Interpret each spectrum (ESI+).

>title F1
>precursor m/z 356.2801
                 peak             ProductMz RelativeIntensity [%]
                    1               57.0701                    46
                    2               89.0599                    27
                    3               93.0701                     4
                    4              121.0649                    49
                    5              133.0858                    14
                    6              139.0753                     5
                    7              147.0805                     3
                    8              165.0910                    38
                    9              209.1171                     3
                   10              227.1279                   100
[M+NH4]+ of C20H34O4, probably CC(C)(C)CC(C)(C)c1ccc(OCCOCCOCCO)cc1. Estimated probability 0.73. tR 695 s.
Fragment ions: 227.1279: C12H19O4+ | 165.0910: C10H13O2+ | 139.0753: C8H11O2+ | 121.0649: C8H9O+ | 93.0701: C7H9+ | 57.0701: C4H9+
Chance of each structure for C20H34O4 [M+NH4]+: CC(C)(C)CC(C)(C)c1ccc(OCCOCCOCCO)cc1: 0.73 | something else: 0.27

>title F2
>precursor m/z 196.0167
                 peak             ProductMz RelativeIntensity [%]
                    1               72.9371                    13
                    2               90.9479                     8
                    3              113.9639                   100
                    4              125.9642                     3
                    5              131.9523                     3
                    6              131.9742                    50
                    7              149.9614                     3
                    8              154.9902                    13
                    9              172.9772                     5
Likely inorganic or metal-containing ion. Estimated probability 0.80. tR 707 s.

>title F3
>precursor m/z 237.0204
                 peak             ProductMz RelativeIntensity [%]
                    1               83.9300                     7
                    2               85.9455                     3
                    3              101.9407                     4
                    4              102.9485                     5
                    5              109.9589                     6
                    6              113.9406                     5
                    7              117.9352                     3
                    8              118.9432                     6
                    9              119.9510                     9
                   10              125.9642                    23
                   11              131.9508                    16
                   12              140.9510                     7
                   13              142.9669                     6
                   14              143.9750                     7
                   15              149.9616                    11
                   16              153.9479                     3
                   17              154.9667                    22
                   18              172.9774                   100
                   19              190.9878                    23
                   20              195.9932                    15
Likely inorganic or metal-containing ion. Estimated probability 0.80. tR 706 s.

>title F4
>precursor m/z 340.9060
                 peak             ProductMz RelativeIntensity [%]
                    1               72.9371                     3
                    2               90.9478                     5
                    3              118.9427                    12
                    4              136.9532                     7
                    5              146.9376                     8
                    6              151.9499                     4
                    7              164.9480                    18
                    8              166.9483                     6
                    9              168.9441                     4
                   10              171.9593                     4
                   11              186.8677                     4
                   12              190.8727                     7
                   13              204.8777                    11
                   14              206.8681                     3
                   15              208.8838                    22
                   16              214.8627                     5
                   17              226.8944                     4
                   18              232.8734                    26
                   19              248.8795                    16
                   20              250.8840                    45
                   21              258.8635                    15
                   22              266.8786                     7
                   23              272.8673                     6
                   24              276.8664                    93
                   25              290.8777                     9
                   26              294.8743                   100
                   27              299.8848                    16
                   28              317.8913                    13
Likely inorganic or metal-containing ion. Estimated probability 0.80. tR 706 s.

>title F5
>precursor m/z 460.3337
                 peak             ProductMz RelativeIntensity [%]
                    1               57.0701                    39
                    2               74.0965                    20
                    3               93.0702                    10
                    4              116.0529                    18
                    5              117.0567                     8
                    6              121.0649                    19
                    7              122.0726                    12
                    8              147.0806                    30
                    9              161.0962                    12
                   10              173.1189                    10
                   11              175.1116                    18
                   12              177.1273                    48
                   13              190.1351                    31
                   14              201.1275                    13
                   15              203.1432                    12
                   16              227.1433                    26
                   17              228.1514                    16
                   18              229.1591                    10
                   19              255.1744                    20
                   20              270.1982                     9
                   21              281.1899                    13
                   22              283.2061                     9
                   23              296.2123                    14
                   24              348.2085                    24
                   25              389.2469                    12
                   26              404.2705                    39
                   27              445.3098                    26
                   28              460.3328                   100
Losses from the precursor: C4H8 to 404.2705. Low-mass fragments fit 93.0702 C7H9+, 74.0965 C4H12N+, 57.0701 C4H9+. Tentative formulas, best first: C30H42N3O+, score 0.46. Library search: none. tR 703 s.

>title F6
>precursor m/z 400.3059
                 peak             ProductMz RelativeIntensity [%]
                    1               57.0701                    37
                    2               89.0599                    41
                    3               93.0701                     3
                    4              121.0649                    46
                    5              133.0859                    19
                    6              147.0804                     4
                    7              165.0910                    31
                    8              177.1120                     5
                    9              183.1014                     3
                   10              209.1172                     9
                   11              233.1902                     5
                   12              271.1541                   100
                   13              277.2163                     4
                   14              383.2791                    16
[M+NH4]+ of C22H38O5, probably Triton X-45(n=4), CC(C)(C)CC(C)(C)c1ccc(OCCOCCOCCOCCO)cc1. Estimated probability 0.80. tR 702 s.
Fragment ions: 383.2791: C22H39O5+ loss of NH3 | 271.1541: C14H23O5+ | 209.1172: C12H17O3+ | 165.0910: C10H13O2+ | 147.0804: C10H11O+ | 121.0649: C8H9O+ | 57.0701: C4H9+
Chance of each structure for C22H38O5 [M+NH4]+: Triton X-45(n=4), CC(C)(C)CC(C)(C)c1ccc(OCCOCCOCCOCCO)cc1: 0.80 | something else: 0.20

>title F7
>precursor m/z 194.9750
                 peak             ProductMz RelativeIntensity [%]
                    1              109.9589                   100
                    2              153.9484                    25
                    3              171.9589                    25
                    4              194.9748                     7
Likely inorganic or metal-containing ion. Estimated probability 0.80. tR 702 s.

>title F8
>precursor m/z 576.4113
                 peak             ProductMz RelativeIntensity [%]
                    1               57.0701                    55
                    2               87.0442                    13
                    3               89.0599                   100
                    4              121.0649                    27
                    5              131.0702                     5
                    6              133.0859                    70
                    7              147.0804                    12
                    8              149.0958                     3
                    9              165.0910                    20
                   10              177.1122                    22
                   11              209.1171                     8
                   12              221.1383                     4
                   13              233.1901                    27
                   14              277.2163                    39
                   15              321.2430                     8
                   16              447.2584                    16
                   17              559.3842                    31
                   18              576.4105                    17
Tentatively Anapoe-X-114, CC(C)(C)CC(C)(C)c1ccc(OCCOCCOCCOCCOCCOCCOCCOCCO)cc1 (C30H54O9, [M+NH4]+). Estimated probability 0.54. tR 706 s.
Fragment ions: 576.4105: C30H58NO9+ (precursor) | 559.3842: C30H55O9+ loss of NH3 | 447.2584: C22H39O9+ | 277.2163: C18H29O2+ | 233.1901: C16H25O+ | 221.1383: C10H21O5+ | 209.1171: C12H17O3+ | 177.1122: C8H17O4+ | 165.0910: C10H13O2+ | 147.0804: C10H11O+ | 133.0859: C6H13O3+ | 131.0702: C6H11O3+ | 121.0649: C8H9O+ | 89.0599: C4H9O2+ | 87.0442: C4H7O2+ | 57.0701: C4H9+
Chance of each structure for C30H54O9 [M+NH4]+: Anapoe-X-114, CC(C)(C)CC(C)(C)c1ccc(OCCOCCOCCOCCOCCOCCOCCOCCO)cc1: 0.54 | CCCCCCCCc1ccc(OCCOCCOCCOCCOCCOCCOCCOCCO)cc1: 0.11 | something else: 0.35

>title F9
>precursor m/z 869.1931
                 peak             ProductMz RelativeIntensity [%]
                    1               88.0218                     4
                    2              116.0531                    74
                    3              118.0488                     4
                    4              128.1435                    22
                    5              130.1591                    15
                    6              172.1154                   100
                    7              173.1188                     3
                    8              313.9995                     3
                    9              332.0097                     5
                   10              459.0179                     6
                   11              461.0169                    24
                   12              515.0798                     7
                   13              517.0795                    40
Low-mass fragments fit 130.1591 C8H20N+, 128.1435 C8H18N+. No confident formula. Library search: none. tR 697 s.

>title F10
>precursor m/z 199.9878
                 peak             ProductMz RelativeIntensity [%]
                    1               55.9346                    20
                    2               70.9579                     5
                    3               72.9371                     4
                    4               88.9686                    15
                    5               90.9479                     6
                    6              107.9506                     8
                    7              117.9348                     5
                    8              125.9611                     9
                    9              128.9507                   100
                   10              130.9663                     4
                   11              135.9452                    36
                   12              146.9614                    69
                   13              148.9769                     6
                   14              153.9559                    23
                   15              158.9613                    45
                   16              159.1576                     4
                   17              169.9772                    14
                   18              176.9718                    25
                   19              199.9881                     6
Likely inorganic or metal-containing ion. Estimated probability 0.80. tR 705 s.

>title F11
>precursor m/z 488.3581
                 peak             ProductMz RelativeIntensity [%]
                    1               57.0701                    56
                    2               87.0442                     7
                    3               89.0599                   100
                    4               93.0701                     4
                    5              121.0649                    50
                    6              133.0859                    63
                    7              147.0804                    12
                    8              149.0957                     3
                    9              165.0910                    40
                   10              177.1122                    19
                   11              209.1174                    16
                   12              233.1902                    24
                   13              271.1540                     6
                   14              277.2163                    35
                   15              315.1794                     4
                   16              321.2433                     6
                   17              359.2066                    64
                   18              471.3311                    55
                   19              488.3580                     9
[M+NH4]+ of C26H46O7, probably CC(C)(C)CC(C)(C)c1ccc(OCCOCCOCCOCCOCCOCCO)cc1. Estimated probability 0.78. tR 706 s.
Fragment ions: 488.3580: C26H50NO7+ (precursor) | 471.3311: C26H47O7+ loss of NH3 | 359.2066: C18H31O7+ | 271.1540: C14H23O5+ | 233.1902: C16H25O+ | 209.1174: C12H17O3+ | 165.0910: C10H13O2+ | 147.0804: C10H11O+ | 121.0649: C8H9O+ | 93.0701: C7H9+ | 87.0442: C4H7O2+ | 57.0701: C4H9+
Chance of each structure for C26H46O7 [M+NH4]+: CC(C)(C)CC(C)(C)c1ccc(OCCOCCOCCOCCOCCOCCO)cc1: 0.78 | something else: 0.22

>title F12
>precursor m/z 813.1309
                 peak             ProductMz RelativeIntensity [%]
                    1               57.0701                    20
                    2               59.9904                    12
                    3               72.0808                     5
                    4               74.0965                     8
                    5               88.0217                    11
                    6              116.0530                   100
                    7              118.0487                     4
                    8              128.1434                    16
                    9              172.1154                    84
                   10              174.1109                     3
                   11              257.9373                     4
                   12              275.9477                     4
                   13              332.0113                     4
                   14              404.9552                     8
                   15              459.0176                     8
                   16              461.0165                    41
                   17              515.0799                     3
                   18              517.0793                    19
Low-mass fragments fit 128.1434 C8H18N+, 74.0965 C4H12N+, 57.0701 C4H9+. No confident formula. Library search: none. tR 700 s.

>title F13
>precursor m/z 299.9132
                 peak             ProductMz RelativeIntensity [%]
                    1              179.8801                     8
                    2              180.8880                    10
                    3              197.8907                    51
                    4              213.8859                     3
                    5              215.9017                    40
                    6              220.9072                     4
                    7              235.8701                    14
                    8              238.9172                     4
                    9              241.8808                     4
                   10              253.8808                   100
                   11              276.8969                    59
Likely inorganic or metal-containing ion. Estimated probability 0.80. tR 708 s.

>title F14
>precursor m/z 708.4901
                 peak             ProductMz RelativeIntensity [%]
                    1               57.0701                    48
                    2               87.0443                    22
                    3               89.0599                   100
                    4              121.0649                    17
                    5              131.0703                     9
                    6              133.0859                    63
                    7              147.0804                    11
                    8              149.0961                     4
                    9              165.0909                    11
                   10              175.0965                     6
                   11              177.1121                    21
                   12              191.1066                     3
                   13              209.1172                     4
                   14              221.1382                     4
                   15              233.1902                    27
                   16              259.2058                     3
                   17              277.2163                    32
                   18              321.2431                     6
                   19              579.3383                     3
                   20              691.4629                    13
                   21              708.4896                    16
Tentatively Octoxynol-11, CC(C)(C)CC(C)(C)c1ccc(OCCOCCOCCOCCOCCOCCOCCOCCOCCOCCOCCO)cc1 (C36H66O12, [M+NH4]+). Likely class: Benzene and substituted derivatives. Estimated probability 0.65. tR 702 s.
Fragment ions: 708.4896: C36H70NO12+ (precursor) | 691.4629: C36H67O12+ loss of NH3 | 321.2431: C20H33O3+ | 277.2163: C18H29O2+ | 233.1902: C16H25O+ | 221.1382: C10H21O5+ | 209.1172: C12H17O3+ | 177.1121: C8H17O4+ | 175.0965: C8H15O4+ | 165.0909: C10H13O2+ | 149.0961: C10H13O+ | 147.0804: C10H11O+ | 133.0859: C6H13O3+ | 131.0703: C6H11O3+ | 121.0649: C8H9O+ | 89.0599: C4H9O2+ | 87.0443: C4H7O2+ | 57.0701: C4H9+
Chance of each structure for C36H66O12 [M+NH4]+: Octoxynol-11, CC(C)(C)CC(C)(C)c1ccc(OCCOCCOCCOCCOCCOCCOCCOCCOCCOCCOCCO)cc1: 0.65 | CCCCCCCCc1ccc(OCCOCCOCCOCCOCCOCCOCCOCCOCCOCCOCCO)cc1: 0.03 | something else: 0.32

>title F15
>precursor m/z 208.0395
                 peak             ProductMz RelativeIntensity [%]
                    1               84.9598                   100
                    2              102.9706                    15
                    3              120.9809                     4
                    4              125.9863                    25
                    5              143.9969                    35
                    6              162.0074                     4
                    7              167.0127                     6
Reads as calcium adduct ion (CaC7H10N3O2+). Estimated probability 0.80. tR 705 s.

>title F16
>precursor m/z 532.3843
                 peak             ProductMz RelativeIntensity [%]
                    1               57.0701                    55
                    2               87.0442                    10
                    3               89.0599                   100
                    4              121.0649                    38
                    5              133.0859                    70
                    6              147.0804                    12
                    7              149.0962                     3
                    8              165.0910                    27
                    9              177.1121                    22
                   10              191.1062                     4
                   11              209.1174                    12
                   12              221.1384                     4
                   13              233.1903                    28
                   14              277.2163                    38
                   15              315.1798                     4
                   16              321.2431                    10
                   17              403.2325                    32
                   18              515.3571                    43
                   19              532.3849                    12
[M+NH4]+ of C28H50O8, probably CC(C)(C)CC(C)(C)c1ccc(OCCOCCOCCOCCOCCOCCOCCO)cc1. Estimated probability 0.75. tR 703 s.
Fragment ions: 532.3849: C28H54NO8+ (precursor) | 515.3571: C28H51O8+ loss of NH3 | 403.2325: C20H35O8+ | 277.2163: C18H29O2+ | 233.1903: C16H25O+ | 209.1174: C12H17O3+ | 165.0910: C10H13O2+ | 147.0804: C10H11O+ | 121.0649: C8H9O+ | 87.0442: C4H7O2+ | 57.0701: C4H9+
Chance of each structure for C28H50O8 [M+NH4]+: CC(C)(C)CC(C)(C)c1ccc(OCCOCCOCCOCCOCCOCCOCCO)cc1: 0.75 | something else: 0.25

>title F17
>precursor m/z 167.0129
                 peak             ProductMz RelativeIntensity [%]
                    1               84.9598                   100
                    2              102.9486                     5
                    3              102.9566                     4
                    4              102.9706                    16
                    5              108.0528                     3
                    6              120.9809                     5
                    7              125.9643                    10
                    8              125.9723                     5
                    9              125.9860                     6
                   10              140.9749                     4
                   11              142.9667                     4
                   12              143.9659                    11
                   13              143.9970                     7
Likely inorganic or metal-containing ion. Estimated probability 0.80. tR 709 s.

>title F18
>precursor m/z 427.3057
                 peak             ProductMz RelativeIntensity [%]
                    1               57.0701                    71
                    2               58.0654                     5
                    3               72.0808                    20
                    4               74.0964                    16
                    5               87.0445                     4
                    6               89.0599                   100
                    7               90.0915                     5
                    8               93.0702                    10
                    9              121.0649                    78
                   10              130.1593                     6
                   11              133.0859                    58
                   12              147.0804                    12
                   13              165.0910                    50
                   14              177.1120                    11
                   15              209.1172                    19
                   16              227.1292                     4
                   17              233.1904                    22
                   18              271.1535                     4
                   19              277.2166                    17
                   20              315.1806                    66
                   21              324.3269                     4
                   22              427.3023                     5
[M+H]+ of C24H42O6, probably CC(C)(C)CC(C)(C)c1ccc(OCCOCCOCCOCCOCCO)cc1. Estimated probability 0.71. tR 695 s.
Fragment ions: 427.3023: C24H43O6+ (precursor) | 315.1806: C16H27O6+ | 277.2166: C18H29O2+ | 271.1535: C14H23O5+ | 233.1904: C16H25O+ | 227.1292: C12H19O4+ | 209.1172: C12H17O3+ | 165.0910: C10H13O2+ | 147.0804: C10H11O+ | 121.0649: C8H9O+ | 93.0702: C7H9+ | 57.0701: C4H9+
Chance of each structure for C24H42O6 [M+H]+: CC(C)(C)CC(C)(C)c1ccc(OCCOCCOCCOCCOCCO)cc1: 0.71 | something else: 0.29

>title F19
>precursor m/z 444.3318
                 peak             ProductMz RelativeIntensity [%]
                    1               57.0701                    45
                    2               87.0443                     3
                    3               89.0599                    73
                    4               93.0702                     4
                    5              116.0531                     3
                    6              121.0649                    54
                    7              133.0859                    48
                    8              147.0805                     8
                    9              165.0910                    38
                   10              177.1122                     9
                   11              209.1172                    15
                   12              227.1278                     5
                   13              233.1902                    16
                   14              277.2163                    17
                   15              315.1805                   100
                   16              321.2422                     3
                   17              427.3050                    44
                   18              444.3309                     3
[M+NH4]+ of C24H42O6, probably CC(C)(C)CC(C)(C)c1ccc(OCCOCCOCCOCCOCCO)cc1. Estimated probability 0.77. tR 702 s.
Fragment ions: 444.3309: C24H46NO6+ (precursor) | 427.3050: C24H43O6+ loss of NH3 | 315.1805: C16H27O6+ | 233.1902: C16H25O+ | 227.1278: C12H19O4+ | 209.1172: C12H17O3+ | 165.0910: C10H13O2+ | 147.0805: C10H11O+ | 121.0649: C8H9O+ | 93.0702: C7H9+ | 57.0701: C4H9+
Chance of each structure for C24H42O6 [M+NH4]+: CC(C)(C)CC(C)(C)c1ccc(OCCOCCOCCOCCOCCO)cc1: 0.77 | something else: 0.23

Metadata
Study organism: Cyanobacteria
Mass spectrometer: Q Exactive
Preparation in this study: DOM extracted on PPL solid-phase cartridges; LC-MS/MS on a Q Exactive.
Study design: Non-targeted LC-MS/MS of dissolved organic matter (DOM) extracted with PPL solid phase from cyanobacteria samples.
Material: dissolved organic matter PPL extract
Extract: PPL solid phase extraction
Dataset: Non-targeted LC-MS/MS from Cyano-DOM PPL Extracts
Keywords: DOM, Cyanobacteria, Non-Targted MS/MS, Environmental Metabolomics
